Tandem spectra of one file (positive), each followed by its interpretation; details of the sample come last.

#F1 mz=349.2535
[79.054 → 169 (C6H7+) / 81.070 → 304 (C6H9+) / 85.101 → 374 (C6H13+) / 89.060 → 700 / 91.054 → 208 (C7H7+) / 93.070 → 369 (C7H9+) / 95.086 → 401 (C7H11+) / 105.070 → 388 (C8H9+) / 107.086 → 373 (C8H11+) / 109.101 → 359 (C8H13+) / 119.086 → 546 (C9H11+) / 121.101 → 639 (C9H13+) / 131.085 → 338 (C10H11+) / 133.086 → 235 / 133.101 → 336 (C10H13+) / 135.117 → 203 (C10H15+) / 143.086 → 220 (C11H11+) / 145.101 → 445 (C11H13+) / 147.117 → 242 (C11H15+) / 151.096 → 999 / 157.101 → 303 (C12H13+ loss of C13H20O) / 159.117 → 244 (C12H15+ loss of C13H18O) / 171.119 → 204 / 173.133 → 177 (C13H17+ loss of C12H16O) / 187.148 → 189 (C14H19+ loss of C11H14O) / 209.133 → 167 (C16H17+ loss of C9H16O) / 333.300 → 309 / 349.255 → 187 (precursor)]
Call: Ion formula probably C25H33O+. This scan alone may not settle the call. Estimated probability 0.84. Elutes at 327 s.
Structure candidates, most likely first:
- CC(C=O)=CC=CC=C(C)C=CC=C(C)C=CC1C(C)=CC(O)CC1(C)C as [M+H-H2O]+ 0.07
- CC(C=O)=CC=CC=C(C)C=CC=C(C)C=CC1C(C)=CC=CC1(C)C as [M+H]+ (in silico) 0.03
- not listed 0.90

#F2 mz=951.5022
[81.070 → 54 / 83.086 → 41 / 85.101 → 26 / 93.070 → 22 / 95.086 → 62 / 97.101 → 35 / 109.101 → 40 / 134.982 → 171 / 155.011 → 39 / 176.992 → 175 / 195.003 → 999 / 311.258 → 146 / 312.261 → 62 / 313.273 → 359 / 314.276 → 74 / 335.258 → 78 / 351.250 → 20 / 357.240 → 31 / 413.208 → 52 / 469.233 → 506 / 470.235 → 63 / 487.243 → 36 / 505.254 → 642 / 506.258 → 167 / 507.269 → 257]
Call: Low-mass fragments fit 95.086 C7H11+, 81.070 C6H9+. Elutes at 308 s.

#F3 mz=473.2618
[79.054 → 32 / 81.070 → 123 (C6H9+) / 83.086 → 88 (C6H11+) / 93.070 → 79 (C7H9+) / 95.086 → 140 (C7H11+) / 97.101 → 68 (C7H13+) / 107.086 → 52 (C8H11+) / 109.101 → 78 (C8H13+) / 111.117 → 33 / 119.086 → 34 / 121.101 → 67 (C9H13+) / 134.982 → 999 (CH5NaO4P+) / 135.117 → 66 (C10H15+) / 139.075 → 64 (C8H11O2+) / 149.132 → 31 / 155.070 → 27 / 167.070 → 62 (C9H11O3+) / 185.081 → 430 (C9H13O4+) / 186.084 → 53 / 211.097 → 48 (C11H15O4+) / 241.145 → 31 / 339.289 → 403 (C21H39O3+ loss of CH4NaO4P) / 340.294 → 111 / 361.271 → 41 (C21H38NaO3+ loss of CH5O4P) / 382.275 → 37 / 447.348 → 44 / 448.301 → 28 / 473.262 → 375 (precursor)]
Call: Tentatively CCCCCCCCC=CCCCCCCCC(=O)OCC(O)COP(=O)(O)OC or a related isomer (C22H43O7P, [M+Na]+). Likely class: Glycerophospholipids. Estimated probability 0.51. Elutes at 335 s.
Structure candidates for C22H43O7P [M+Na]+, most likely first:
- CCCCCCCCC=CCCCCCCCC(=O)OCC(O)COP(=O)(O)OC 0.36
- CCCCCCCCC=CCCCCCCCC(=O)OC(CO)COP(=O)(O)OC 0.16
- not listed 0.48

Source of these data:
Organism or sample type: Zea mays
Mass spectrometer: Q-Exactive
Preparation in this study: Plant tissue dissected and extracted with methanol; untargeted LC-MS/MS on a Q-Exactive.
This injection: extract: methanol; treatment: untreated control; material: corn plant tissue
Data set: Corn-Bacillus Interaction V
Tags: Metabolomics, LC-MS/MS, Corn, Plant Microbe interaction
